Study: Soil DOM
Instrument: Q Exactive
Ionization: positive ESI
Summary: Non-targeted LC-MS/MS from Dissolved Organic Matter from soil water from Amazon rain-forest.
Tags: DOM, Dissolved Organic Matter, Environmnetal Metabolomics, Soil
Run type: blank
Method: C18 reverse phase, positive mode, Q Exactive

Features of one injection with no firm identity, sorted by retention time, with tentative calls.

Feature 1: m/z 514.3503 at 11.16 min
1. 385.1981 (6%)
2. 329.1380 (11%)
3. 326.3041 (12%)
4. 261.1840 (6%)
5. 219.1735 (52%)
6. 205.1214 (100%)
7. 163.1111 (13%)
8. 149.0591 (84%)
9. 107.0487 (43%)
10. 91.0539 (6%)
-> Likely formula C31H44O5 ([M+NH4]+, ion C31H48NO5+). Estimated probability 0.87.
Chance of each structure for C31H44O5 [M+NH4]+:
  Cc1cc(CCC(=O)O)cc(C(C)(C)C)c1OC(=O)CCc1cc(C(C)(C)C)c(O)c(C(C)(C)C)c1, p=15%
  other, p=85%
Peak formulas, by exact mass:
  385.1981 C23H29O5+
  326.3041 C20H40NO2+
  261.1840 C17H25O2+
  219.1735 C15H23O+
  205.1214 C13H17O2+
  163.1111 C11H15O+
  149.0591 C9H9O2+
  107.0487 C7H7O+
  91.0539 C7H7+

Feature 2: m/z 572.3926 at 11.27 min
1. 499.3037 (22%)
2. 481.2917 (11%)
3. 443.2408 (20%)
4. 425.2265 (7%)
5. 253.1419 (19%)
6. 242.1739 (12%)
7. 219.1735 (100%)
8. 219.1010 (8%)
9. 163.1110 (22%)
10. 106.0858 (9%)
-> Likely formula C34H50O6 ([M+NH4]+, ion C34H54NO6+). Estimated probability 0.88.
Peak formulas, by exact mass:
  499.3037 C30H43O6+ loss of C4H11N
  443.2408 C26H35O6+
  253.1419 C14H21O4+
  242.1739 C13H24NO3+
  219.1735 C15H23O+
  219.1010 C13H15O3+
  163.1110 C11H15O+

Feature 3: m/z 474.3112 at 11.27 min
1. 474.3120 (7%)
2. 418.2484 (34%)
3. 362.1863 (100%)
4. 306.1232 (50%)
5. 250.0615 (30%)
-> Best ion formula, uncertain: C28H45NO3P+. Class: Benzene and substituted derivatives. Estimated probability 0.72.
Chance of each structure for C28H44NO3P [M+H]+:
  CC(C)(C)c1ccc(OP(N)(=O)Oc2ccc(C(C)(C)C)cc2C(C)(C)C)c(C(C)(C)C)c1 (in silico), p=18%
  other, p=82%
Peak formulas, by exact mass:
  474.3120 C28H45NO3P+ precursor
  418.2484 C24H37NO3P+ loss of C4H8
  362.1863 C20H29NO3P+
  306.1232 C16H21NO3P+
  250.0615 C12H13NO3P+

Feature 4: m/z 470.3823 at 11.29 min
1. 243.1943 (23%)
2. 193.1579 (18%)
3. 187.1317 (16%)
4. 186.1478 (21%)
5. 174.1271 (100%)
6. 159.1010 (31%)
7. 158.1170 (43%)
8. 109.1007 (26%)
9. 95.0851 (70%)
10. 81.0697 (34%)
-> Best ion formula, uncertain: C27H52NO5+. A better scan would help confirm this. Estimated probability 0.70.
Peak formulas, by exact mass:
  243.1943 C14H27O3+
  193.1579 C13H21O+
  187.1317 C10H19O3+
  186.1478 C10H20NO2+
  174.1271 C12H16N+
  159.1010 C8H15O3+
  158.1170 C8H16NO2+
  109.1007 C8H13+
  95.0851 C7H11+
  81.0697 C6H9+

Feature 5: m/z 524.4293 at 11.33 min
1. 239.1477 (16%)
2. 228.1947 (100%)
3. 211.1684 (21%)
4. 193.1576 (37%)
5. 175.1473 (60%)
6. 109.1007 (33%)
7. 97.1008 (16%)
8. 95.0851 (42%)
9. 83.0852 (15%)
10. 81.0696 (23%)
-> By mass alone: 109.1007 C8H13+, 97.1008 C7H13+, 95.0851 C7H11+, 83.0852 C6H11+, 81.0696 C6H9+. No confident formula. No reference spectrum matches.

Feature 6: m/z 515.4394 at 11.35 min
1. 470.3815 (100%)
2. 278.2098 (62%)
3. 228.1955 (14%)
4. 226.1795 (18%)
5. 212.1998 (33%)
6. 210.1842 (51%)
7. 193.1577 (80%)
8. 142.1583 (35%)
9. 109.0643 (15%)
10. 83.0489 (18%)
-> Neutral losses: C2H7N to 470.3815. Ranked ion formulas (unconfirmed): C29H59N2O5+ 0.79. Assuming C29H59N2O5+: fragments: 470.3815 C27H52NO5+, 278.2098 C17H28NO2+, 228.1955 C13H26NO2+, 226.1795 C13H24NO2+, 212.1998 C13H26NO+, 210.1842 C13H24NO+, 193.1577 C13H21O+, 142.1583 C9H20N+, 109.0643 C7H9O+, 83.0489 C5H7O+. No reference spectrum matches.

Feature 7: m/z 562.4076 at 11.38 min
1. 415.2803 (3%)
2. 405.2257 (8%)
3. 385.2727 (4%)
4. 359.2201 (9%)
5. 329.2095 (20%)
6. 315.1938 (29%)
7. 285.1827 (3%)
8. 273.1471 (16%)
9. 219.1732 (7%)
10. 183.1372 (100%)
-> Best ion formula, uncertain: C33H56NO6+. Estimated probability 0.58.
Peak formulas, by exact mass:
  405.2257 C23H33O6+
  359.2201 C22H31O4+
  329.2095 C21H29O3+
  315.1938 C20H27O3+
  273.1471 C17H21O3+
  219.1732 C15H23O+
  183.1372 C11H19O2+

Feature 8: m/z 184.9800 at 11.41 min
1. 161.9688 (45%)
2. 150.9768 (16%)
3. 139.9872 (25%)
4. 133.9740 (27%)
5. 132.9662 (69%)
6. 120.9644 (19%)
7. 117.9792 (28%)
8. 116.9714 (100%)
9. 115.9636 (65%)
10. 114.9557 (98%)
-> Reads as inorganic or metal-containing ion. Estimated probability 0.80.

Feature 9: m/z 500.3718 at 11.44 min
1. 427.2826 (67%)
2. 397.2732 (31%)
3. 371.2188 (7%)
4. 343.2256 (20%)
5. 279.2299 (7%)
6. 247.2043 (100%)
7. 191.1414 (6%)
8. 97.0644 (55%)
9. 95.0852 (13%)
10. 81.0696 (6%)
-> Likely formula C31H46O4 ([M+NH4]+, ion C31H50NO4+). Estimated probability 0.84.
Peak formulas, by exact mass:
  427.2826 C27H39O4+ loss of C4H11N
  397.2732 C26H37O3+
  343.2256 C22H31O3+
  279.2299 C18H31O2+
  247.2043 C17H27O+
  191.1414 C13H19O+
  97.0644 C6H9O+
  95.0852 C7H11+
  81.0696 C6H9+

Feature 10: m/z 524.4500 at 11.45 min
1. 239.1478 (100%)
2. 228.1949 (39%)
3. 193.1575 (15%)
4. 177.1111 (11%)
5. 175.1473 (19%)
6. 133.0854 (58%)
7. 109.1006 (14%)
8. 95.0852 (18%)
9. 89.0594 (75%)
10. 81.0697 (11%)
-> Best ion formula, uncertain: C28H62NO7+. Estimated probability 0.78.
Peak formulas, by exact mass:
  239.1478 C10H23O6+
  228.1949 C13H26NO2+
  193.1575 C13H21O+
  175.1473 C13H19+
  109.1006 C8H13+
  95.0852 C7H11+
  81.0697 C6H9+

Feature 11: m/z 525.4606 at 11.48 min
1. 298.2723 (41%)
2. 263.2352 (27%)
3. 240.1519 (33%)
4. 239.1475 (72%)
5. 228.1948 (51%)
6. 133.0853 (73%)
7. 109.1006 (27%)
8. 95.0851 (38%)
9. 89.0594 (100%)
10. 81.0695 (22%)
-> By mass alone: 133.0853 C6H13O3+, 109.1006 C8H13+, 95.0851 C7H11+, 89.0594 C4H9O2+, 81.0695 C6H9+. Possible markers: 133.0853 (polyethylene glycol unit), 89.0594 (polyethylene glycol unit). No confident formula. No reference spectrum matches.

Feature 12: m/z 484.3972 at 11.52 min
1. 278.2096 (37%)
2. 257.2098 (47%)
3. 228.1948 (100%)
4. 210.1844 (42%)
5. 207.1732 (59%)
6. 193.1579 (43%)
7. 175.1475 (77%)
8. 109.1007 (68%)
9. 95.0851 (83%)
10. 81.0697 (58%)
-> Best ion formula, uncertain: C28H54NO5+. Estimated probability 0.88.
Peak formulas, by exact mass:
  257.2098 C15H29O3+
  228.1948 C13H26NO2+
  210.1844 C13H24NO+
  207.1732 C14H23O+
  193.1579 C13H21O+
  175.1475 C13H19+
  109.1007 C8H13+
  95.0851 C7H11+
  81.0697 C6H9+

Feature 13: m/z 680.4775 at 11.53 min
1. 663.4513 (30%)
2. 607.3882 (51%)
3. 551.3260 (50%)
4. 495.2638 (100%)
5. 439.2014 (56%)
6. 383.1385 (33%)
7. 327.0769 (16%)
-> Likely Tris(2,4-di-tert-butylphenyl)phosphate, CC(C)(C)c1ccc(OP(=O)(Oc2ccc(C(C)(C)C)cc2C(C)(C)C)Oc2ccc(C(C)(C)C)cc2C(C)(C)C)c(C(C)(C)C)c1 (C42H63O4P, [M+NH4]+). Class: Organic phosphoric acids and derivatives. Estimated probability 0.74.
Chance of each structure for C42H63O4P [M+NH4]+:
  Tris(2,4-di-tert-butylphenyl)phosphate, CC(C)(C)c1ccc(OP(=O)(Oc2ccc(C(C)(C)C)cc2C(C)(C)C)Oc2ccc(C(C)(C)C)cc2C(C)(C)C)c(C(C)(C)C)c1, p=74%
  other, p=26%
Peak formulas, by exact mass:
  663.4513 C42H64O4P+ loss of NH3
  607.3882 C38H56O4P+ loss of C4H11N
  551.3260 C34H48O4P+
  495.2638 C30H40O4P+
  439.2014 C26H32O4P+
  383.1385 C22H24O4P+
  327.0769 C18H16O4P+

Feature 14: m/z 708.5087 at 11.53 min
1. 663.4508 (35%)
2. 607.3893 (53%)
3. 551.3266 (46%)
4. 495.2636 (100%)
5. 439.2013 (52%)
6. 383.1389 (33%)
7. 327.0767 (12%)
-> Neutral losses: C2H7N to 663.4508. Ranked ion formulas (unconfirmed): C44H71NO4P+ 0.11. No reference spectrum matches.

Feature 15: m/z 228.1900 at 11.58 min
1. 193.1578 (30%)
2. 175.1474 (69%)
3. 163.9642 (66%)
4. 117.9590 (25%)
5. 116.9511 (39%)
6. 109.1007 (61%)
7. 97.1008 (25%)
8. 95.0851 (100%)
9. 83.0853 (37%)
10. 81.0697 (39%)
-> No confident formula. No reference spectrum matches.

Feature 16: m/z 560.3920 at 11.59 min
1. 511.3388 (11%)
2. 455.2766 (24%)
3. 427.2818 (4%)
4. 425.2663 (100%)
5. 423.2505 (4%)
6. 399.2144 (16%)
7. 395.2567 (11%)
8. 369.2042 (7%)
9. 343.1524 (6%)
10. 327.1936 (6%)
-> Best ion formula, uncertain: C33H54NO6+. Some main peaks are unassigned, so the spectrum may be mixed.

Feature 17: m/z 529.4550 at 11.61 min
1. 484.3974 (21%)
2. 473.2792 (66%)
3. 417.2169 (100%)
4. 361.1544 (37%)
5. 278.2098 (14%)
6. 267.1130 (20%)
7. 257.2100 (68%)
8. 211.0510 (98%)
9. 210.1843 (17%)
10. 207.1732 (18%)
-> Neutral losses: C2H7N to 484.3974. No confident formula. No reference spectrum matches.

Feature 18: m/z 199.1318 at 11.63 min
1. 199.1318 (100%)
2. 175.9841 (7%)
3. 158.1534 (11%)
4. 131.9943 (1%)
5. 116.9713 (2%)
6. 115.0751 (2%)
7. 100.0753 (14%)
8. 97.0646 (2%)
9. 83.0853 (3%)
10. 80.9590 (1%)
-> By mass alone: 115.0751 C6H11O2+, 97.0646 C6H9O+, 83.0853 C6H11+. No confident formula. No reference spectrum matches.

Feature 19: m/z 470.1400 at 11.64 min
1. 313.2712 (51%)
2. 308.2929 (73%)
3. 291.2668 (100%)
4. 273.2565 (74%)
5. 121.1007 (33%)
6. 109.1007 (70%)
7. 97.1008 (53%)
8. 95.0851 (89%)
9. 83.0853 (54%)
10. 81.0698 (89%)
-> By mass alone: 121.1007 C9H13+, 109.1007 C8H13+, 97.1008 C7H13+, 95.0851 C7H11+, 83.0853 C6H11+, 81.0698 C6H9+. No confident formula. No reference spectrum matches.

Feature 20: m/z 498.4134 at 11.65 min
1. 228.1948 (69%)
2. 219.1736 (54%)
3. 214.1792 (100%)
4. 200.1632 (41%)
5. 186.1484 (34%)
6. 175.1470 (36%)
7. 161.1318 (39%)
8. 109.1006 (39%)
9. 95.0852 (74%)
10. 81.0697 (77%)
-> Best ion formula, uncertain: C29H56NO5+. Estimated probability 0.88.
Peak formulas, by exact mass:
  228.1948 C13H26NO2+
  219.1736 C15H23O+
  214.1792 C12H24NO2+
  200.1632 C11H22NO2+
  186.1484 C10H20NO2+
  175.1470 C13H19+
  161.1318 C12H17+
  109.1006 C8H13+
  95.0852 C7H11+
  81.0697 C6H9+

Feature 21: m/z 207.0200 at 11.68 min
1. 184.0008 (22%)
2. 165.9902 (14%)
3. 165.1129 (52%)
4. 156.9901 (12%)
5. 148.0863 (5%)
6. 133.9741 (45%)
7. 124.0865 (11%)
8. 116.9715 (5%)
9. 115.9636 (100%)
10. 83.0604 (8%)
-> No confident formula. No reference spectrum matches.

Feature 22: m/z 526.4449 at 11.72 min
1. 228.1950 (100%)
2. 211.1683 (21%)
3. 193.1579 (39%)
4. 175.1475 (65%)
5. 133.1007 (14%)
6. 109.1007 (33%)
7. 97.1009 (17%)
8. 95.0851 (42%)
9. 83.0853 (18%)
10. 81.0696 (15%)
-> Ranked ion formulas (unconfirmed): C31H60NO5+ 0.83. Assuming C31H60NO5+: peaks explained: 228.1950 C13H26NO2+, 211.1683 C13H23O2+, 193.1579 C13H21O+, 175.1475 C13H19+, 133.1007 C10H13+, 109.1007 C8H13+, 97.1009 C7H13+, 95.0851 C7H11+, 83.0853 C6H11+, 81.0696 C6H9+. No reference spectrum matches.

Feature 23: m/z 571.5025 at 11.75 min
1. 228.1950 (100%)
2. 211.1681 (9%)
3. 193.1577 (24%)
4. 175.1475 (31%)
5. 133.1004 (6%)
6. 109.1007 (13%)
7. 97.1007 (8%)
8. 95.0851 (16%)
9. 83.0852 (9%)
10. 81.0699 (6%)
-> Ranked ion formulas (unconfirmed): C33H67N2O5+ 0.60. Assuming C33H67N2O5+: fragment formulas: 228.1950 C13H26NO2+, 211.1681 C13H23O2+, 193.1577 C13H21O+, 175.1475 C13H19+, 133.1004 C10H13+, 109.1007 C8H13+, 97.1007 C7H13+, 95.0851 C7H11+, 83.0852 C6H11+, 81.0699 C6H9+. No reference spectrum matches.

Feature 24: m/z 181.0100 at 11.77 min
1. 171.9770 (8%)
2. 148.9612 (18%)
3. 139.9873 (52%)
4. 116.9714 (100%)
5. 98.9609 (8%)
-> Reads as inorganic or metal-containing ion. Estimated probability 0.80.

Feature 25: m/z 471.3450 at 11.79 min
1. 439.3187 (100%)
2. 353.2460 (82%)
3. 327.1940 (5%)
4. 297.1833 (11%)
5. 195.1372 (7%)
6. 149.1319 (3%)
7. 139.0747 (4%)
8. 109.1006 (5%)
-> Likely formula C30H46O4 ([M+H]+, ion C30H47O4+). Estimated probability 0.88.
Peak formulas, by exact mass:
  439.3187 C29H43O3+ loss of CH4O
  353.2460 C24H33O2+
  327.1940 C21H27O3+
  297.1833 C20H25O2+
  195.1372 C12H19O2+
  109.1006 C8H13+

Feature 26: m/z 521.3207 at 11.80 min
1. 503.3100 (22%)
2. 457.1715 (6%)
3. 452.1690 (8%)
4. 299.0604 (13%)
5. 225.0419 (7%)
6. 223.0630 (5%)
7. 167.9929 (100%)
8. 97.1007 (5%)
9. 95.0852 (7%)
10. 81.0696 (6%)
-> Neutral losses: H2O to 503.3100. By mass alone: 97.1007 C7H13+, 95.0852 C7H11+, 81.0696 C6H9+. No confident formula. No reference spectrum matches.

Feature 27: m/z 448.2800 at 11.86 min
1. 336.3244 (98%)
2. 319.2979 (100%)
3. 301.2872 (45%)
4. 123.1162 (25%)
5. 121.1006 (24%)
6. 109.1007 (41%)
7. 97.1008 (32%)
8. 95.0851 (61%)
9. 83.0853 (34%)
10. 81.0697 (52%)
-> By mass alone: 123.1162 C9H15+, 121.1006 C9H13+, 109.1007 C8H13+, 97.1008 C7H13+, 95.0851 C7H11+, 83.0853 C6H11+, 81.0697 C6H9+. No confident formula. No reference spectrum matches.

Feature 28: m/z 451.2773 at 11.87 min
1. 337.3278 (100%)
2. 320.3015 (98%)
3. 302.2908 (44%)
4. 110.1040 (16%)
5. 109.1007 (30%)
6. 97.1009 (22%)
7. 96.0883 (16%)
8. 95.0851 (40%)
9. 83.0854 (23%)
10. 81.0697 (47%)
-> By mass alone: 109.1007 C8H13+, 97.1009 C7H13+, 95.0851 C7H11+, 83.0854 C6H11+, 81.0697 C6H9+. No confident formula. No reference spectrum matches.

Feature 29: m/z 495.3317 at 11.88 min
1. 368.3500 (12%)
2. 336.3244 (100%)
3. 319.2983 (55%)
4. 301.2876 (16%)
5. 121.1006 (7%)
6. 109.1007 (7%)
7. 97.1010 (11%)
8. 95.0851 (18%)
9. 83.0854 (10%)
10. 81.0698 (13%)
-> By mass alone: 121.1006 C9H13+, 109.1007 C8H13+, 97.1010 C7H13+, 95.0851 C7H11+, 83.0854 C6H11+, 81.0698 C6H9+. No confident formula. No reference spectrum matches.

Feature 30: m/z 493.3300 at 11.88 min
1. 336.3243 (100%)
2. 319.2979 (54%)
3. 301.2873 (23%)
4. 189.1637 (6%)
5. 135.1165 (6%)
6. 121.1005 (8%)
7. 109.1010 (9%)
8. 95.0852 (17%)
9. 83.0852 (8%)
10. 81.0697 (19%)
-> By mass alone: 135.1165 C10H15+, 121.1005 C9H13+, 109.1010 C8H13+, 95.0852 C7H11+, 83.0852 C6H11+, 81.0697 C6H9+. No confident formula. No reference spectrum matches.

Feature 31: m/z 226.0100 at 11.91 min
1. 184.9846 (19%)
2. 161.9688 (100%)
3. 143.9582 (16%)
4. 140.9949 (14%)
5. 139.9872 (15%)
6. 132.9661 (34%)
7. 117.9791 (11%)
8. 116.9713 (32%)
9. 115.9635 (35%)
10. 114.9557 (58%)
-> Reads as inorganic or metal-containing ion. Estimated probability 0.80.

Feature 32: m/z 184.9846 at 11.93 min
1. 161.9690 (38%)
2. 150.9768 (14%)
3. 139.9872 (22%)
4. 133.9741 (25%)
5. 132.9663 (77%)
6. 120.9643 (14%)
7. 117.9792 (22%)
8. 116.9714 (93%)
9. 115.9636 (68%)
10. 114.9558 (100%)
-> Reads as inorganic or metal-containing ion. Estimated probability 0.80.

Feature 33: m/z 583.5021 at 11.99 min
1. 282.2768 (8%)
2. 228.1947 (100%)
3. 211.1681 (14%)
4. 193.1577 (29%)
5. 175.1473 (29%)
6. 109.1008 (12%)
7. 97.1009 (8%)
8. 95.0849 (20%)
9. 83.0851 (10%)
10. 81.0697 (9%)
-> Best ion formula, uncertain: C34H67N2O5+. This ion alone may not settle the call. Estimated probability 0.76.
Peak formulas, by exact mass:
  228.1947 C13H26NO2+
  211.1681 C13H23O2+
  193.1577 C13H21O+
  175.1473 C13H19+
  109.1008 C8H13+
  97.1009 C7H13+
  95.0849 C7H11+
  83.0851 C6H11+
  81.0697 C6H9+

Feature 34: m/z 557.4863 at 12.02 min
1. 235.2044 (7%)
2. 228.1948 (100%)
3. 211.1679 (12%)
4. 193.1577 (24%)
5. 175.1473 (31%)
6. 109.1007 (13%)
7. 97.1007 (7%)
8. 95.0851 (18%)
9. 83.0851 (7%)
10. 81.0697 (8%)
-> Ranked ion formulas (unconfirmed): C32H65N2O5+ 0.66. Assuming C32H65N2O5+: fragment formulas: 235.2044 C16H27O+, 228.1948 C13H26NO2+, 211.1679 C13H23O2+, 193.1577 C13H21O+, 175.1473 C13H19+, 109.1007 C8H13+, 97.1007 C7H13+, 95.0851 C7H11+, 83.0851 C6H11+, 81.0697 C6H9+. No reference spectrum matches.
